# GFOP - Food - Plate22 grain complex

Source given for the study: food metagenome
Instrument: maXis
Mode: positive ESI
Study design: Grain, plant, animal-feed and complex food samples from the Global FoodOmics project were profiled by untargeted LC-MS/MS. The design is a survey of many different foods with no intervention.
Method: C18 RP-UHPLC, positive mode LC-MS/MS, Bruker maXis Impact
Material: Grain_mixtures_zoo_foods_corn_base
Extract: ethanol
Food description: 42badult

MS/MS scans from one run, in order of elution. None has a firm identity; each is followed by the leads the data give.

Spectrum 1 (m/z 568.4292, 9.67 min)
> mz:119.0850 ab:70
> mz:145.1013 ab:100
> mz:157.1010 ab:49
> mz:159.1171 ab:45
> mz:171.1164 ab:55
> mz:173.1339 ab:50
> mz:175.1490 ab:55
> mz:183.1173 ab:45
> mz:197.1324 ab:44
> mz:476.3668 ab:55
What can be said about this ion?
Small ions: 159.1171 C12H15+, 157.1010 C12H13+, 145.1013 C11H13+.

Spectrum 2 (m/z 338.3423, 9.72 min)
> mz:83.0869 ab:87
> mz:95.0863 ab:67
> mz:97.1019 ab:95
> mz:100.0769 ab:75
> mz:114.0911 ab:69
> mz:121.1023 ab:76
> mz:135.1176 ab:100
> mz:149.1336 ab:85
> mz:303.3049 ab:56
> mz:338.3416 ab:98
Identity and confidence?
Ion C22H44NO+, likely [M+H]+ of C22H43NO; structure open.
Fragment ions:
- 95.0863 = C7H11+
- 97.1019 = C7H13+
- 114.0911 = C6H12NO+
- 121.1023 = C9H13+
- 135.1176 = C10H15+
- 149.1336 = C11H17+
- 303.3049 = C22H39+
- 338.3416 = precursor

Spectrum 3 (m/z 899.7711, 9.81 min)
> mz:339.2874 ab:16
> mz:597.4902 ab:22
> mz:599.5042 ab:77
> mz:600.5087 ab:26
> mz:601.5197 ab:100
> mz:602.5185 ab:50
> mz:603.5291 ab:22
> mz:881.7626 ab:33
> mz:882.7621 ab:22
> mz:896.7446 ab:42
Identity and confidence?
Ion formula probably C57H103O7+.
Fragment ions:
- 597.4902 = C39H65O4+
- 599.5042 = C39H67O4+
- 601.5197 = C39H69O4+
- 881.7626 = C57H101O6+

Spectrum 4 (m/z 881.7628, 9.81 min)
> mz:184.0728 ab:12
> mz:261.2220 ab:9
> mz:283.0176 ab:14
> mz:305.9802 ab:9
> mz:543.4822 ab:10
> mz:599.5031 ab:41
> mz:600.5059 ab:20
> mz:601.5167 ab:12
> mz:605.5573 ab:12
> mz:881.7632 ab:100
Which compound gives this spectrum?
Ion formula probably C57H101O6+. Another ion of the same compound would help confirm this.

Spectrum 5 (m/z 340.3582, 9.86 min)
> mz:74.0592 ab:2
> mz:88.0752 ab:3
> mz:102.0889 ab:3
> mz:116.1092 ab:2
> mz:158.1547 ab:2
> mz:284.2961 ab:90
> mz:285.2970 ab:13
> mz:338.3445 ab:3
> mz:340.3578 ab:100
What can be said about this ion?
Ion C22H46NO+, likely [M+H]+ of C22H45NO; structure open.
Candidates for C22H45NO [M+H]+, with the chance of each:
- N-butyloctadecanamide, CCCCCCCCCCCCCCCCCC(=O)NCCCC, p=0.23
- none of these, p=0.77
Fragment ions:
- 284.2961 = C18H38NO+
- 340.3578 = precursor

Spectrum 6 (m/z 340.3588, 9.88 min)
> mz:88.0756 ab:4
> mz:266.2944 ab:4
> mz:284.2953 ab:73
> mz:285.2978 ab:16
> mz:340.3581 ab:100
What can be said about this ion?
Tentatively N-butyloctadecanamide, CCCCCCCCCCCCCCCCCC(=O)NCCCC or a related isomer (C22H45NO, [M+H]+).
Candidates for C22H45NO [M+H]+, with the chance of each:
- N-butyloctadecanamide, CCCCCCCCCCCCCCCCCC(=O)NCCCC, p=0.13
- none of these, p=0.87
Fragment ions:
- 88.0756 = C4H10NO+
- 284.2953 = C18H38NO+
- 340.3581 = precursor

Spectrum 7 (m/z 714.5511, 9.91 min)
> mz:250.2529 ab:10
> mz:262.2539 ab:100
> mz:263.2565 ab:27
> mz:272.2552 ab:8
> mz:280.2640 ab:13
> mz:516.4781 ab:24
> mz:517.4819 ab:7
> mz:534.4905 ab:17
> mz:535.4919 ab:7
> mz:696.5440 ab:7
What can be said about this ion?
A weak lead: HexCer 34:2;O3, C40H75NO9, [M+H]+.
Fragment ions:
- 250.2529 = C17H32N+
- 262.2539 = C18H32N+
- 280.2640 = C18H34NO+
- 516.4781 = C34H62NO2+
- 534.4905 = C34H64NO3+
- 696.5440 = C40H74NO8+

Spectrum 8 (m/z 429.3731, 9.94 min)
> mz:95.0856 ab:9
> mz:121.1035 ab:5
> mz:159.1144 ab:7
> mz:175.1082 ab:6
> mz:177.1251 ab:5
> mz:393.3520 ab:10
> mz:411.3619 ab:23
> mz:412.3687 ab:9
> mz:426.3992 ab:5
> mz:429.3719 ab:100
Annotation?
Ion formula C29H49O2+; adduct and structure open.

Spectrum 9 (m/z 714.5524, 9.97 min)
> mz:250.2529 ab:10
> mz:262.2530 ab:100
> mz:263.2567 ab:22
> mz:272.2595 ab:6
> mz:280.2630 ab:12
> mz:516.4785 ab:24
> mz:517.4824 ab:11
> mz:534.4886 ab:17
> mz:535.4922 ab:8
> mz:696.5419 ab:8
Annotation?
A weak lead: HexCer 34:2;O3, C40H75NO9, [M+H]+.
Fragment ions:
- 250.2529 = C17H32N+
- 262.2530 = C18H32N+
- 272.2595 = C16H34NO2+
- 280.2630 = C18H34NO+
- 516.4785 = C34H62NO2+
- 534.4886 = C34H64NO3+
- 696.5419 = C40H74NO8+

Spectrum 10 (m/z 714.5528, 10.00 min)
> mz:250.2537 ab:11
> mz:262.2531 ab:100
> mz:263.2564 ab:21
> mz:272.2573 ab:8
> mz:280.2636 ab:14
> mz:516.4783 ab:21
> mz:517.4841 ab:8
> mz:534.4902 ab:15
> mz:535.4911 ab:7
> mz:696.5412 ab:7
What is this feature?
A weak lead: HexCer 34:2;O3, C40H75NO9, [M+H]+.
Fragment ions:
- 250.2537 = C17H32N+
- 262.2531 = C18H32N+
- 280.2636 = C18H34NO+
- 516.4783 = C34H62NO2+
- 534.4902 = C34H64NO3+
- 696.5412 = C40H74NO8+

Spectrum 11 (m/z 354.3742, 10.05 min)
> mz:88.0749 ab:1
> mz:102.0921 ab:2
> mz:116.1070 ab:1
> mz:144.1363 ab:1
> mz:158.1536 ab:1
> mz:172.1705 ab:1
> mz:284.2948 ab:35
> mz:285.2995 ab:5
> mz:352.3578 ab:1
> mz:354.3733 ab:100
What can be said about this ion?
Ion C23H48NO+, likely [M+H]+ of C23H47NO; structure open. Class: Fatty Acyls.
Candidates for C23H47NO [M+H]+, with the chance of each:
- amylamine-C18:0, CCCCCCCCCCCCCCCCCC(=O)NCCCCC, p=0.30
- N-(3-methylbutyl)octadecanamide, CCCCCCCCCCCCCCCCCC(=O)NCCC(C)C, p=0.14
- CCCCCNC(=O)CCCCCCCCCCCCCCC(C)C (in silico), p=0.05
- CCCCCCCCCCCCCCCCCC(=O)NCC(C)CC (in silico), p=0.04
- none of these, p=0.47
Fragment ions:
- 102.0921 = C5H12NO+
- 158.1536 = C9H20NO+
- 284.2948 = C18H38NO+
- 354.3733 = precursor

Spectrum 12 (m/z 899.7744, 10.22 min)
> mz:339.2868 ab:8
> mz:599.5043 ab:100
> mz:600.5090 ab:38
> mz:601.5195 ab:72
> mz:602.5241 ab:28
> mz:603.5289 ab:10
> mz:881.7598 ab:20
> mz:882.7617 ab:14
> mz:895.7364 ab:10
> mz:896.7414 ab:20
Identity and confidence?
Ion formula probably C57H103O7+.
Fragment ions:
- 599.5043 = C39H67O4+
- 601.5195 = C39H69O4+
- 881.7598 = C57H101O6+

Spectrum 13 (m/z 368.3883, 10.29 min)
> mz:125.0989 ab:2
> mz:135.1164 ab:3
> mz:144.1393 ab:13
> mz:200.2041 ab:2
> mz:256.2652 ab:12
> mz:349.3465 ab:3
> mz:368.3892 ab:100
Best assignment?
Ion C24H50NO+, likely [M+H]+ of C24H49NO; structure open.

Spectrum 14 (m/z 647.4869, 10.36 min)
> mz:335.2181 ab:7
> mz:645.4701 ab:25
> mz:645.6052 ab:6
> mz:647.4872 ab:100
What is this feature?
Ion formula probably C37H68NaO7+.

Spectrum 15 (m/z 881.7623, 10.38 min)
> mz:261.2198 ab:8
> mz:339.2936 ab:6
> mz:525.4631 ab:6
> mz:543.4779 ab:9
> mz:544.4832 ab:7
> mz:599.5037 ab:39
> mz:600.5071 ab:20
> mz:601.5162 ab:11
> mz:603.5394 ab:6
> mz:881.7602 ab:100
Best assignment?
Ion formula probably C57H101O6+.

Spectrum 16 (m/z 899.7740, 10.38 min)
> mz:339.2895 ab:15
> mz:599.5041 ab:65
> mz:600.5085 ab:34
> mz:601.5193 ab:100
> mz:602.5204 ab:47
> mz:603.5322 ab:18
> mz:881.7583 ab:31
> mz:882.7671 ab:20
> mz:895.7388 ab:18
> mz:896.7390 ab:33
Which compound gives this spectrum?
Ion formula probably C57H103O7+.
Fragment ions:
- 339.2895 = C21H39O3+
- 599.5041 = C39H67O4+
- 601.5193 = C39H69O4+
- 881.7583 = C57H101O6+
- 882.7671 = C57H102O6+•

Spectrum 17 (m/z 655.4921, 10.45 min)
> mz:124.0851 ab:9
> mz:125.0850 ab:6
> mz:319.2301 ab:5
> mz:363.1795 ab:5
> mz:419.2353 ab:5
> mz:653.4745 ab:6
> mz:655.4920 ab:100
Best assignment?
Ion formula probably C39H68NaO6+. A better scan would help confirm this.

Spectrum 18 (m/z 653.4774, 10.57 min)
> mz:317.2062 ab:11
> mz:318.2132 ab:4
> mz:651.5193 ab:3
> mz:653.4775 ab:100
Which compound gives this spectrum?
Ion formula probably C39H66NaO6+. A better scan would help confirm this.

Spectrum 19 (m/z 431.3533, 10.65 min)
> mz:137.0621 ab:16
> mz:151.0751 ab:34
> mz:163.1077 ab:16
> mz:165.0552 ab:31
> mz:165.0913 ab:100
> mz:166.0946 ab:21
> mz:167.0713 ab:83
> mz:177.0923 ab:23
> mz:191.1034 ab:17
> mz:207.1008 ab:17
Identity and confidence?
Ion formula probably C28H47O3+. A better scan would help confirm this.
Candidates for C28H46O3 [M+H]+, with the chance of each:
- CC1=C(C)C2=C(CCC(C)(CCCC(C)CCCC(C)CCCC(C)C)O2)C(=O)C1=O, p=0.07
- CC(=CCC1=C(O)C(C)=C(C)C(=O)C1=O)CCCC(C)CCCC(C)CCCC(C)C, p=0.04
- Cc1c(O)cc2c(c1C)OC(C)(CCCC(C)CCCC(C)CCCC(C)C)CC2=O, p=0.03
- none of these, p=0.86
Fragment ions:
- 151.0751 = C9H11O2+
- 165.0552 = C9H9O3+
- 165.0913 = C10H13O2+
- 167.0713 = C9H11O3+
- 177.0923 = C11H13O2+

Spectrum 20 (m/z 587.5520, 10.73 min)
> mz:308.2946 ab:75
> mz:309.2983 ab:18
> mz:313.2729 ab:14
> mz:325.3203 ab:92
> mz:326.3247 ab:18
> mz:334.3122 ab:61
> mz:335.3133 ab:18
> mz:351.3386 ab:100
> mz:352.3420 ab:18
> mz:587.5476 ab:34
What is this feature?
Ion C38H71N2O2+, likely [M+H]+ of C38H70N2O2; structure open.
Candidates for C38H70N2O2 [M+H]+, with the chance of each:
- CCCCCC=CCC=CCCCCCCCC(=O)NCCCCNC(=O)CCCCCCCC=CCCCCCC (in silico), p=0.16
- none of these, p=0.84
Fragment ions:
- 308.2946 = C20H38NO+
- 334.3122 = C22H40NO+
- 351.3386 = C22H43N2O+
- 587.5476 = precursor

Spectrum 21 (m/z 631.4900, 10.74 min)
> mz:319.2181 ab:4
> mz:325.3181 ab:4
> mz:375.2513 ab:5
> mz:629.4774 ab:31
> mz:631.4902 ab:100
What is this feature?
Ion formula C37H68NaO6+; adduct and structure open. A better scan would help confirm this.

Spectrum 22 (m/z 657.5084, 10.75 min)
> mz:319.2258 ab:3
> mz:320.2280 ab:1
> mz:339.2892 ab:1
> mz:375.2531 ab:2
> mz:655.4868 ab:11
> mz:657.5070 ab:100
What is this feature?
Ion formula probably C39H70NaO6+. A better scan would help confirm this.

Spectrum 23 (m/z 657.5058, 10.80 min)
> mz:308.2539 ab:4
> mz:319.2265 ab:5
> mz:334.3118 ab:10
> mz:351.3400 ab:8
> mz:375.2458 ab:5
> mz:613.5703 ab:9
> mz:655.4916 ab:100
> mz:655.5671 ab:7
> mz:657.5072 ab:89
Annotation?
Ion formula C39H70NaO6+; adduct and structure open. A better scan would help confirm this.

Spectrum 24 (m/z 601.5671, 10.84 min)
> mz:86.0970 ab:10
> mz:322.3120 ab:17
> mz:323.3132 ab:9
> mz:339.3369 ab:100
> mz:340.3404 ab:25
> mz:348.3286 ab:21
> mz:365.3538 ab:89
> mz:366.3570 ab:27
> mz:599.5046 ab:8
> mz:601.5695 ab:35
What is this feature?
Formula candidates: C39H73N2O2+, score 0.53. Assuming C39H73N2O2+: assigned ions: 365.3538 C23H45N2O+, 339.3369 C21H43N2O+, 322.3120 C21H40NO+, 86.0970 C5H12N+.

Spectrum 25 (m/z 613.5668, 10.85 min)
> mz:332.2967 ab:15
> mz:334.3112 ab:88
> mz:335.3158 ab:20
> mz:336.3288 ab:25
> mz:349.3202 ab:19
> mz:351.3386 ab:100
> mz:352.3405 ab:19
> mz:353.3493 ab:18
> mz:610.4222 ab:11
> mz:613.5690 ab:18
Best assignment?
Formula candidates: C40H73N2O2+, score 0.41.

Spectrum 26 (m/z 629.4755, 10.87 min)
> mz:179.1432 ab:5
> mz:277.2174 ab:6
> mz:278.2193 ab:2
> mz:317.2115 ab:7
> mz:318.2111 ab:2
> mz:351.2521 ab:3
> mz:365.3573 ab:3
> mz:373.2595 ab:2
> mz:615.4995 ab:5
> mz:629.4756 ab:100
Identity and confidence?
Ion formula probably C37H66NaO6+.
Fragment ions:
- 179.1432 = C12H19O+
- 277.2174 = C18H29O2+
- 317.2115 = C20H29O3+
- 351.2521 = C19H36NaO4+
- 373.2595 = C20H37O6+
- 629.4756 = precursor

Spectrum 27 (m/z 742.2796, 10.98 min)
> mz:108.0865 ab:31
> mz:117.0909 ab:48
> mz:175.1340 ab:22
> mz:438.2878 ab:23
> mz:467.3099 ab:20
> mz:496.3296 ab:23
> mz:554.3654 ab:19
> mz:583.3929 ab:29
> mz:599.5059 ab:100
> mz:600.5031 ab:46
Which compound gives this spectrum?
Small ions: 117.0909 C6H13O2+.

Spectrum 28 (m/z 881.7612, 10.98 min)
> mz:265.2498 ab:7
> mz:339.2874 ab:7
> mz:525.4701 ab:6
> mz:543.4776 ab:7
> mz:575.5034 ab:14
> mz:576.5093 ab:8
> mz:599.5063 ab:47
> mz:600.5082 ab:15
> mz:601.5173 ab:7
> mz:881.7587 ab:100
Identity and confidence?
Ion C57H101O6+, likely [M+H]+ of C57H100O6; structure open.

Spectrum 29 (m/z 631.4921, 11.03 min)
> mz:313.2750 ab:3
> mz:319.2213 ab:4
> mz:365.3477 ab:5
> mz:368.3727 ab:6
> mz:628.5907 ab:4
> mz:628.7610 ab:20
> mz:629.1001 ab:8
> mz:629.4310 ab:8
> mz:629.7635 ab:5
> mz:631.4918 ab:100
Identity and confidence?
Ion formula probably C37H68NaO6+.

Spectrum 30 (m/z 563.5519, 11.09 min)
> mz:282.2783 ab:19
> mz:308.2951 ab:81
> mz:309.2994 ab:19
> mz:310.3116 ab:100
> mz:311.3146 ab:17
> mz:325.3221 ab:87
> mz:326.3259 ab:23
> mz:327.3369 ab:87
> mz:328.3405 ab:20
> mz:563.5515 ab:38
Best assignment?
Ion C36H71N2O2+, likely [M+H]+ of C36H70N2O2; structure open.
Candidates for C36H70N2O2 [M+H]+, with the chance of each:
- CCCCCCC=CCCCCCCCC(=O)NCCCCNC(=O)CCCCCCCCCCCCCCC (in silico), p=0.14
- N-[2-(hexadecanoylamino)ethyl]octadec-9-enamide, CCCCCCCCC=CCCCCCCCC(=O)NCCNC(=O)CCCCCCCCCCCCCCC, p=0.08
- CCCCCCCCC=CCCCCCCCC(=O)NCCCCNC(=O)CCCCCCCCCCCCC (in silico), p=0.06
- none of these, p=0.72
Fragment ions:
- 308.2951 = C20H38NO+
- 310.3116 = C20H40NO+
- 325.3221 = C20H41N2O+
- 327.3369 = C20H43N2O+
- 563.5515 = precursor

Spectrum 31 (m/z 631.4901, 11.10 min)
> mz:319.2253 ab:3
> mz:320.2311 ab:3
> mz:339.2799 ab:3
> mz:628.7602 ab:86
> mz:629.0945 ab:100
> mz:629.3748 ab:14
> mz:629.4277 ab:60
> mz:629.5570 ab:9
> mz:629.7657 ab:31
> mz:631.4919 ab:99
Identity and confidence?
Ion formula probably C37H68NaO6+. Much of the strong signal is not assigned to this ion.

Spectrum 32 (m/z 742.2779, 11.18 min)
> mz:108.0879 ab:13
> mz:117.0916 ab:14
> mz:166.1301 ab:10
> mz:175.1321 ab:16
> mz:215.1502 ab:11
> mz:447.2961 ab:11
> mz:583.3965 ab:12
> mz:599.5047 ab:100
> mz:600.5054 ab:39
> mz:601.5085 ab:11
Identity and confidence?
Small ions: 117.0916 C6H13O2+.

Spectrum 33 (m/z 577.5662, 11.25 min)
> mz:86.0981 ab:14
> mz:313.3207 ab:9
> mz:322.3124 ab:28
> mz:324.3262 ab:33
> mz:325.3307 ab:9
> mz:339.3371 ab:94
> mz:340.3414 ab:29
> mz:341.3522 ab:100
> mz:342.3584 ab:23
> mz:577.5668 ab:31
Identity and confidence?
Ion C37H73N2O2+, likely [M+H]+ of C37H72N2O2; structure open.
Candidates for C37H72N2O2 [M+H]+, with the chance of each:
- CCCCCCC=CCCCCCCCC(=O)NCCCCCNC(=O)CCCCCCCCCCCCCCC (in silico), p=0.21
- none of these, p=0.79
Fragment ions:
- 324.3262 = C21H42NO+
- 339.3371 = C21H43N2O+
- 341.3522 = C21H45N2O+
- 577.5668 = precursor

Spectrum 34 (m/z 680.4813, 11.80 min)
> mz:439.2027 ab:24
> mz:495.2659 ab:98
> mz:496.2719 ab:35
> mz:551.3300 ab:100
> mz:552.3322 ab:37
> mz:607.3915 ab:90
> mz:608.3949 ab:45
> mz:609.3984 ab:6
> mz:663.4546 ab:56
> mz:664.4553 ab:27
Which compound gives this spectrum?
Likely Tris(2,4-di-tert-butylphenyl)phosphate, CC(C)(C)c1ccc(OP(=O)(Oc2ccc(C(C)(C)C)cc2C(C)(C)C)Oc2ccc(C(C)(C)C)cc2C(C)(C)C)c(C(C)(C)C)c1 (C42H63O4P, [M+NH4]+).
Candidates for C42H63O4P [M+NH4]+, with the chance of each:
- Tris(2,4-di-tert-butylphenyl)phosphate, CC(C)(C)c1ccc(OP(=O)(Oc2ccc(C(C)(C)C)cc2C(C)(C)C)Oc2ccc(C(C)(C)C)cc2C(C)(C)C)c(C(C)(C)C)c1, p=0.80
- none of these, p=0.20
Fragment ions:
- 439.2027 = C26H32O4P+
- 495.2659 = C30H40O4P+
- 551.3300 = C34H48O4P+
- 607.3915 = C38H56O4P+
- 663.4546 = C42H64O4P+
